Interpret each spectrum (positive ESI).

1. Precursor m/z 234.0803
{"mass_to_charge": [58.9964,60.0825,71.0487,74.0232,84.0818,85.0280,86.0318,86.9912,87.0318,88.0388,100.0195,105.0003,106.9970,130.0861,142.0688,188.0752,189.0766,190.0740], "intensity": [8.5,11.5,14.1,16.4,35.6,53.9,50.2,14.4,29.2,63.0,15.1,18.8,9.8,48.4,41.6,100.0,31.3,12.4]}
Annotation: Best ion formula, uncertain: C9H16NO4S+. The call may need more than this one scan. Estimated probability 0.79. Retention 6.8 min.
Peak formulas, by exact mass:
- 71.0487 C4H7O+
- 74.0232 C2H4NO2+
- 85.0280 C4H5O2+
- 88.0388 C3H6NO2+
- 105.0003 C3H5O2S+
- 130.0861 C6H12NO2+
- 142.0688 C7H12NS+
Ranked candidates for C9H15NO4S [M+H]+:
- CC(C)CC1(C(=O)O)NC(C(=O)O)CS1 (in silico): 0.13
- none of these: 0.87

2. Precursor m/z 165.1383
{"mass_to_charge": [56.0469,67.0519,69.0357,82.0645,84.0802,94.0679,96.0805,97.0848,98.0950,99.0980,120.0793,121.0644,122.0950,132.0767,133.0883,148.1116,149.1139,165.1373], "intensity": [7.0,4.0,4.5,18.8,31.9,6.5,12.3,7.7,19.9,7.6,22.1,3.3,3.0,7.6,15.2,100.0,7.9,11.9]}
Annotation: Mass differences fit NH3 to 148.1116, C2H7N to 120.0793. Ranked ion formulas (unconfirmed): C10H17N2+ (score 0.83, explains 42%). If right, neutral C10H16N2, [M+H]+. Assuming C10H17N2+: assigned ions: 148.1116 C10H14N+, 96.0805 C6H10N+, 84.0802 C5H10N+, 82.0645 C5H8N+. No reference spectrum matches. Retention 6.9 min.

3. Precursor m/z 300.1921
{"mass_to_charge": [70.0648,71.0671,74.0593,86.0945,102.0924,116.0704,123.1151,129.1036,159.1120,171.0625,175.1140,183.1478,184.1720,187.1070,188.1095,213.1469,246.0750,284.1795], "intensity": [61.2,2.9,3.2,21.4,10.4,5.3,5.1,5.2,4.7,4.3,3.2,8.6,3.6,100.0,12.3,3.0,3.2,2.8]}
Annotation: By mass alone: 116.0704 C5H10NO2+, 70.0648 C4H8N+. Ranked ion formulas (unconfirmed): C14H26N3O4+ (score 0.11, explains 49%). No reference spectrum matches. Retention 7.1 min.

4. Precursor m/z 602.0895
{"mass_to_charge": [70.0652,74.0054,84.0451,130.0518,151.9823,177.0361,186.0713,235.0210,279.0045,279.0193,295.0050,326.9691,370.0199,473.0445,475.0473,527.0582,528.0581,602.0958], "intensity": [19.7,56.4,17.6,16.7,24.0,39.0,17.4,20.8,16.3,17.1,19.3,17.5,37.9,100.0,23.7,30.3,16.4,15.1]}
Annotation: Mass differences fit C5H7NO3 to 473.0445. By mass alone: 84.0451 C4H6NO+, 70.0652 C4H8N+. No formula scored well. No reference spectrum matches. Retention 7.5 min.

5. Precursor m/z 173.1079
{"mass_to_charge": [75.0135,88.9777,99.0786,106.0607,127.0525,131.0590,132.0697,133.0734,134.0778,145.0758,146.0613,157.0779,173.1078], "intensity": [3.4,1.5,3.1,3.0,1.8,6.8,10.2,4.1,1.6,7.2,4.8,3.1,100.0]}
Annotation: Composition C11H13N2+; not identified further. Retention 9.1 min.

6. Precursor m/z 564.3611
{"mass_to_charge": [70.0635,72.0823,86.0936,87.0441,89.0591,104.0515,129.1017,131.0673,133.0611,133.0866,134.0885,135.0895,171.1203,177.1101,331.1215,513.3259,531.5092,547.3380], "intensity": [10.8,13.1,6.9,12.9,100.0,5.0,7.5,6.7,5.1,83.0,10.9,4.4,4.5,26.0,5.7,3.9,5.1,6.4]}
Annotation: By mass alone: 133.0866 C6H13O3+, 89.0591 C4H9O2+, 87.0441 C4H7O2+. No formula scored well. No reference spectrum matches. Retention 9.4 min.

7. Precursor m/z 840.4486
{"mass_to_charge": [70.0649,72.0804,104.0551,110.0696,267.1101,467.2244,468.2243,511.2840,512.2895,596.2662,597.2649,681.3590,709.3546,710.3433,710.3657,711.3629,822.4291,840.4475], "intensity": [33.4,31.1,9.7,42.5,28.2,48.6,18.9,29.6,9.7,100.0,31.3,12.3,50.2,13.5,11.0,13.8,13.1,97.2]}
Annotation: Best ion formula, uncertain: C37H62N9O13+. Estimated probability 0.62. Retention 9.7 min.
Peak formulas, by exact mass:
- 70.0649 C4H8N+
- 72.0804 C4H10N+
- 711.3629 C31H51N8O11+
- 840.4475 precursor

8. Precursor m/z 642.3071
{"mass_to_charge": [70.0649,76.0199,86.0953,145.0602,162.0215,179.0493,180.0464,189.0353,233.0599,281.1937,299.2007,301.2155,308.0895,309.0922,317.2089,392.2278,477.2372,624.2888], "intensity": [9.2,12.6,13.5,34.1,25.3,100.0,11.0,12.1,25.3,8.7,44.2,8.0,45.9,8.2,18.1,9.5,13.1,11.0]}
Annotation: [M+H]+ of C30H47N3O10S; a weak lead is prostaglandin A2-S-(R)-glutathione, CCCCCC(O)C=CC1C(SCC(NC(=O)CCC(N)C(=O)O)C(=O)NCC(=O)O)CC(=O)C1CC=CCCCC(=O)O or something close to it. Estimated probability 0.50. Retention 12.0 min.
Peak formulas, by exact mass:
- 70.0649 C4H8N+
- 86.0953 C5H12N+
- 145.0602 C5H9N2O3+
- 162.0215 C5H8NO3S+
- 189.0353 C2H9N2O8+
- 281.1937 C17H29OS+
- 299.2007 C20H27O2+
- 301.2155 C20H29O2+
- 392.2278 C18H34NO8+
- 477.2372 C28H33N2O5+
Ranked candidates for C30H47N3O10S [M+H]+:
- prostaglandin J2-S-(S)-glutathione, CCCCCC(O)C=CC1C(=O)CC(SCC(NC(=O)CCC(N)C(=O)O)C(=O)NCC(=O)O)C1CC=CCCCC(=O)O: 0.28
- prostaglandin A2-S-(R)-glutathione, CCCCCC(O)C=CC1C(SCC(NC(=O)CCC(N)C(=O)O)C(=O)NCC(=O)O)CC(=O)C1CC=CCCCC(=O)O: 0.18
- none of these: 0.54

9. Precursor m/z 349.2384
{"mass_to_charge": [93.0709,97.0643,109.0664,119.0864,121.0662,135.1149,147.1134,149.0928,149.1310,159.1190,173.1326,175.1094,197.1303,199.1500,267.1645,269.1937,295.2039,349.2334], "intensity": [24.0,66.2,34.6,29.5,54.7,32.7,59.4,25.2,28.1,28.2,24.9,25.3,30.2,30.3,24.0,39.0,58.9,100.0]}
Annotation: By mass alone: 173.1326 C13H17+, 119.0864 C9H11+. No formula scored well. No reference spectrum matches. Retention 12.2 min.

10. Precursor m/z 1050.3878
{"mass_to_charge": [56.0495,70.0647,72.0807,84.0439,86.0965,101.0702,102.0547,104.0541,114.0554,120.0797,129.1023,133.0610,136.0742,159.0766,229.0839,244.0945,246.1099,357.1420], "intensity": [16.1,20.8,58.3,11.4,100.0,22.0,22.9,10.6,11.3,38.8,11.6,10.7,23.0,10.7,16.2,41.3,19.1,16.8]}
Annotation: By mass alone: 114.0554 C5H8NO2+, 102.0547 C4H8NO2+, 101.0702 C4H9N2O+, 86.0965 C5H12N+, 84.0439 C4H6NO+, 72.0807 C4H10N+, 70.0647 C4H8N+, 56.0495 C3H6N+. No formula scored well. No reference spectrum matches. Retention 12.5 min.

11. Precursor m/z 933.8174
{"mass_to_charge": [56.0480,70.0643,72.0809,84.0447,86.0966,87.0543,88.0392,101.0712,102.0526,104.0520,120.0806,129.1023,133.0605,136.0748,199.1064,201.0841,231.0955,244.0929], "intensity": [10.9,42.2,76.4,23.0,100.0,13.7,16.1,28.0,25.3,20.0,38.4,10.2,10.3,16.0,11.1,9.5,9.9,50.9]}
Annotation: By mass alone: 129.1023 C6H13N2O+, 120.0806 C8H10N+, 101.0712 C4H9N2O+, 88.0392 C3H6NO2+, 87.0543 C3H7N2O+, 86.0966 C5H12N+, 84.0447 C4H6NO+, 72.0809 C4H10N+, 70.0643 C4H8N+. No formula scored well. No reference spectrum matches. Retention 12.6 min.

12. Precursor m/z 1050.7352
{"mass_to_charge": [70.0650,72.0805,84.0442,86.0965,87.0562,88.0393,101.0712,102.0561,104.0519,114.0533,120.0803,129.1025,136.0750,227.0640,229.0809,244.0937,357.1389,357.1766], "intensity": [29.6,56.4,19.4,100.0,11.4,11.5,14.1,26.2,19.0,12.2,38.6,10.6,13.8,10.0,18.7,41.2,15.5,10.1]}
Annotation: By mass alone: 129.1025 C6H13N2O+, 120.0803 C8H10N+, 101.0712 C4H9N2O+, 88.0393 C3H6NO2+, 87.0562 C3H7N2O+, 86.0965 C5H12N+, 84.0442 C4H6NO+, 72.0805 C4H10N+, 70.0650 C4H8N+. No formula scored well. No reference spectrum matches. Retention 12.6 min.

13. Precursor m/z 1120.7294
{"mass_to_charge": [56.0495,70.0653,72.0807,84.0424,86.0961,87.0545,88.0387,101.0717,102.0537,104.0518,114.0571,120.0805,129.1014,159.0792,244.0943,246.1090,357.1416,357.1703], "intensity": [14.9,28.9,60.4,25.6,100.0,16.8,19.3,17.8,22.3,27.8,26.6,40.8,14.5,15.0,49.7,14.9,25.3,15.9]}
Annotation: By mass alone: 120.0805 C8H10N+, 101.0717 C4H9N2O+, 88.0387 C3H6NO2+, 87.0545 C3H7N2O+, 86.0961 C5H12N+, 72.0807 C4H10N+, 70.0653 C4H8N+, 56.0495 C3H6N+. No formula scored well. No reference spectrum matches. Retention 12.7 min.

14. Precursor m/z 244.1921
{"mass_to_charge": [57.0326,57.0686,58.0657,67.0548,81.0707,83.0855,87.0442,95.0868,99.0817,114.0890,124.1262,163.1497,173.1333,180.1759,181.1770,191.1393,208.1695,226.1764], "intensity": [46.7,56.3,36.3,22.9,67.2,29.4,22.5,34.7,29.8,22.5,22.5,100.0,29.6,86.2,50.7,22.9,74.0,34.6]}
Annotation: Composition C13H26NO3+; not identified further. Retention 13.1 min.

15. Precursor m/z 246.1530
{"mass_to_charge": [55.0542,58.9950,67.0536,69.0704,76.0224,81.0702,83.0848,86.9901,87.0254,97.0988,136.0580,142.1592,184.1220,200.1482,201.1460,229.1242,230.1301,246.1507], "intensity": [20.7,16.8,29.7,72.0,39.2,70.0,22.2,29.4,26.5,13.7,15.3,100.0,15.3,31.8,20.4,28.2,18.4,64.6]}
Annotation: [M+H]+ of C12H23NO2S; best candidate, uncertain: 2-octyl-1,3-thiazolidine-4-carboxylic acid, CCCCCCCCC1NC(C(=O)O)CS1. Estimated probability 0.67. Retention 13.3 min.
Peak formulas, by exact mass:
- 55.0542 C4H7+
- 58.9950 C2H3S+
- 67.0536 C5H7+
- 69.0704 C5H9+
- 76.0224 C2H6NS+
- 81.0702 C6H9+
- 83.0848 C6H11+
- 86.9901 C3H3OS+
- 87.0254 C4H7S+
- 142.1592 C9H20N+
- 229.1242 C12H21O2S+
- 246.1507 precursor
Ranked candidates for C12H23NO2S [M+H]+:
- 2-octyl-1,3-thiazolidine-4-carboxylic acid, CCCCCCCCC1NC(C(=O)O)CS1: 0.67
- none of these: 0.33

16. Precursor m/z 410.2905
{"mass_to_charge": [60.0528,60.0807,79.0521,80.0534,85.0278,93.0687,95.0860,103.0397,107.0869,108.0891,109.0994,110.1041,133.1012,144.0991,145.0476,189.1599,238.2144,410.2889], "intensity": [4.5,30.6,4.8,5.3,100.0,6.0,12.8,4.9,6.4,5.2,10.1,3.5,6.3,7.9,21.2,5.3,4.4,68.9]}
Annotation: Tentatively the lipid CAR 14:0;O (C21H41NO5, [M+Na]+). This ion alone may not settle the call. Estimated probability 0.87. Retention 13.8 min.
Peak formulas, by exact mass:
- 60.0807 C3H10N+
- 85.0278 C4H5O2+
- 95.0860 C7H11+
- 103.0397 C4H7O3+
- 133.1012 C10H13+
- 145.0476 C4H10NaO4+
- 238.2144 C13H29NNaO+
- 410.2889 precursor

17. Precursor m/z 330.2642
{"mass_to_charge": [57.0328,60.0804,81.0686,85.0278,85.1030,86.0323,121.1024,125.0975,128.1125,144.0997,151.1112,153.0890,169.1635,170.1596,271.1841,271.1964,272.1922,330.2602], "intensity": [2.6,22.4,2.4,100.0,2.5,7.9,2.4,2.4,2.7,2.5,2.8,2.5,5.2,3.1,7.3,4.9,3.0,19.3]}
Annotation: Composition C18H36NO4+; not identified further. Estimated probability 1.00. Retention 13.9 min.
Peak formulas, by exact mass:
- 60.0804 C3H10N+
- 85.0278 C4H5O2+
- 330.2602 precursor

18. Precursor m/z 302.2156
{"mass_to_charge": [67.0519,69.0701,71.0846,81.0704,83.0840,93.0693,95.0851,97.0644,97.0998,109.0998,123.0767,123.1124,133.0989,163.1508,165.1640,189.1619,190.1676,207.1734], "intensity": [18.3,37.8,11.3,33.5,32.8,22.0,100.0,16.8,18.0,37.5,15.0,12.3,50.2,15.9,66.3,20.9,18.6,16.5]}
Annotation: By mass alone: 165.1640 C12H21+, 95.0851 C7H11+, 93.0693 C7H9+, 81.0704 C6H9+, 71.0846 C5H11+, 69.0701 C5H9+. No formula scored well. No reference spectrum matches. Retention 13.9 min.

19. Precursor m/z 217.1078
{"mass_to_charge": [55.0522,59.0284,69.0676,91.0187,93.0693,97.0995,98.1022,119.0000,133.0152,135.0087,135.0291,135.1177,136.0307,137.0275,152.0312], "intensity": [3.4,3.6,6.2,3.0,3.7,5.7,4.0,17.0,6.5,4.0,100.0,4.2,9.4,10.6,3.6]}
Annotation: Ranked ion formulas (unconfirmed): C11H13N4O+ (score 0.22, explains 40%). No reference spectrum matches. Retention 14.2 min.

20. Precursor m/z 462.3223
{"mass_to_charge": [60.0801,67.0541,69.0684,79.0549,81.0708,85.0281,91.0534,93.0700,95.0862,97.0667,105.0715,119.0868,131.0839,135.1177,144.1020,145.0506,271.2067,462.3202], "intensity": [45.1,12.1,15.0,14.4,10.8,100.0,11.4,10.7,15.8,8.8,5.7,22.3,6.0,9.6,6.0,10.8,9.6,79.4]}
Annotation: Tentatively the lipid CAR 20:5;O (C27H43NO5, [M+H]+). Estimated probability 0.76. Retention 14.2 min.
Peak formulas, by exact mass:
- 60.0801 C3H10N+
- 67.0541 C5H7+
- 79.0549 C6H7+
- 85.0281 C4H5O2+
- 91.0534 C7H7+
- 93.0700 C7H9+
- 95.0862 C7H11+
- 135.1177 C10H15+
- 144.1020 C7H14NO2+
- 271.2067 C19H27O+
- 462.3202 precursor

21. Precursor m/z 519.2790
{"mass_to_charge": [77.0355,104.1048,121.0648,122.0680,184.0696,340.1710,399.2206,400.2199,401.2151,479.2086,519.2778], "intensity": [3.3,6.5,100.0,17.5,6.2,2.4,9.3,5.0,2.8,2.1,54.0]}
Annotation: Best ion formula, uncertain: C30H36FN4O3+. Estimated probability 0.63. Retention 14.6 min.

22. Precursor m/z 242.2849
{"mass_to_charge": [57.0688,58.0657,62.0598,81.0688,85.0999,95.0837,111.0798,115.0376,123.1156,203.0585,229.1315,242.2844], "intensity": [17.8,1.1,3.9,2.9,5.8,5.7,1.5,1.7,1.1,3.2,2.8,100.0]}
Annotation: Composition C16H36N+; not identified further. Retention 14.7 min.

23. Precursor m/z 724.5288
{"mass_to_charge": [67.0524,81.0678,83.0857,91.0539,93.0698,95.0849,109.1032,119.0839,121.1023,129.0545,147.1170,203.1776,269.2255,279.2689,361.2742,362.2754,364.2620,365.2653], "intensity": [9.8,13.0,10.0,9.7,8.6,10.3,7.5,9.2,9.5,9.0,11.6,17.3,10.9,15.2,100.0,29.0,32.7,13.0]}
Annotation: Likely formula C41H74NO7P ([M+H]+, ion C41H75NO7P+). Estimated probability 0.82. Retention 14.8 min.
Peak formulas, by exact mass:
- 83.0857 C6H11+
- 91.0539 C7H7+
- 93.0698 C7H9+
- 95.0849 C7H11+
- 129.0545 C6H9O3+
- 147.1170 C11H15+
- 269.2255 C20H29+
- 279.2689 C19H35O+
- 361.2742 C23H37O3+

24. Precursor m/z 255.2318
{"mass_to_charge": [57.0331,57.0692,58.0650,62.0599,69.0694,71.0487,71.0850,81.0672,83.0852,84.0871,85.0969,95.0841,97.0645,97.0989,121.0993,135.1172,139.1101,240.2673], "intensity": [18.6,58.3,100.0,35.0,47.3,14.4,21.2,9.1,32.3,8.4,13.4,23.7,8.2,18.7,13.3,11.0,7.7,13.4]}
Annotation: Likely formula C16H30O2 ([M+H]+, ion C16H31O2+). Retention 14.9 min.

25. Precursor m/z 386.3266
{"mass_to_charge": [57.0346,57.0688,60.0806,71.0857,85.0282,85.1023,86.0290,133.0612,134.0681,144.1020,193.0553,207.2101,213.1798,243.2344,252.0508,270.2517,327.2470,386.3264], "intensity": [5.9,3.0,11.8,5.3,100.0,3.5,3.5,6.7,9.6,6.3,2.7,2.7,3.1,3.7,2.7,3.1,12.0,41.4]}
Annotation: Ranked ion formulas (unconfirmed): C22H44NO4+ (score 0.56, explains 46%). Assuming C22H44NO4+: peaks explained: 144.1020 C7H14NO2+, 85.0282 C4H5O2+, 71.0857 C5H11+, 60.0806 C3H10N+. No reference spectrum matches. Retention 14.9 min.

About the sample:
Mass spectrometer: 6545 Q-TOF LC/MS
Preparation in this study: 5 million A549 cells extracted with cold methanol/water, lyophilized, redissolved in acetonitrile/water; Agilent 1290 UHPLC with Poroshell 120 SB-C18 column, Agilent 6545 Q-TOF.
Run type: pooled QC
Dataset: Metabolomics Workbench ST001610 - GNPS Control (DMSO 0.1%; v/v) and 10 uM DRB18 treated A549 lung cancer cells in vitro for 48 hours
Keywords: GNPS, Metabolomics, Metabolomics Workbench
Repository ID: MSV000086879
